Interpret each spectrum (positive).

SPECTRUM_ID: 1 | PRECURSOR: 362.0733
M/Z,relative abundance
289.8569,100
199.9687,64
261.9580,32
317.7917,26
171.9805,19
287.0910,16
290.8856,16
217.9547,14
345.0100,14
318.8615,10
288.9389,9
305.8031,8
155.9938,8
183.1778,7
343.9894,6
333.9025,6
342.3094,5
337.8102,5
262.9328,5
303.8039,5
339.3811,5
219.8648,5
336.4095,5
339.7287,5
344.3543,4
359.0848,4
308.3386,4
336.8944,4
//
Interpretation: Likely inorganic or metal-containing ion. Estimated probability 0.65. RT 1106 s.

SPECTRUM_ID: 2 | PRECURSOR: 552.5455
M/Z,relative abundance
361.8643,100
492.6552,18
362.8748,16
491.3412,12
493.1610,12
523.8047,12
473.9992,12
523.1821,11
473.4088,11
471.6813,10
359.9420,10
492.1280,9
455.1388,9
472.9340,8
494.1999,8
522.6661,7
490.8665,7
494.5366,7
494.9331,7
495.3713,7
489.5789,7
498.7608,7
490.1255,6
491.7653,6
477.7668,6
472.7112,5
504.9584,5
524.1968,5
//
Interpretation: Likely inorganic or metal-containing ion. Estimated probability 0.65. RT 1130 s.

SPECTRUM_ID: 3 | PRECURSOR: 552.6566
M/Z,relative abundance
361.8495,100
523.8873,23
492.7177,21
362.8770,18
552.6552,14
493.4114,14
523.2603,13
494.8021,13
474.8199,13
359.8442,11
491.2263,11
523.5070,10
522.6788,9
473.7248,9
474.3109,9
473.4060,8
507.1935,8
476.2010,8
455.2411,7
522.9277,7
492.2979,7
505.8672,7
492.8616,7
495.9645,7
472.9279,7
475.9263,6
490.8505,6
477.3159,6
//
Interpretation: Likely inorganic or metal-containing ion. Estimated probability 0.65. RT 1138 s.

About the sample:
Source: Fungi
Mass spectrometer: amaZon X
Preparation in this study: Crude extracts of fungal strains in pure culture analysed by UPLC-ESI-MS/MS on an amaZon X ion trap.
Material: crude extract of pure fungal culture
Method: UPLC-ESI-MS/MS, amaZon X
Setting: root endosphere isolate
Project: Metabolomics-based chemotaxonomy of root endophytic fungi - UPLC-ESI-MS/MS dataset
